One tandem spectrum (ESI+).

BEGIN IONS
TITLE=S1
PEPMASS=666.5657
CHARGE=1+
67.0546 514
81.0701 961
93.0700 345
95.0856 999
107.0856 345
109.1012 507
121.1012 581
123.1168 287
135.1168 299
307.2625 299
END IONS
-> Ion formula probably C40H76NO6+. tR 7.2 min.
Annotated peaks: 307.2625 = C20H35O2+ | 123.1168 = C9H15+ | 109.1012 = C8H13+ | 107.0856 = C8H11+ | 95.0856 = C7H11+ | 93.0700 = C7H9+ | 81.0701 = C6H9+ | 67.0546 = C5H7+

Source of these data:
Sample origin: Homo sapiens
Instrument: Q Exactive
Method: C18 positive ESI, Q Exactive
Extract: ethanol-water (9:1)
Material: feces
Clinical group: healthy
Data set: Amerindians UrbanizationGradient
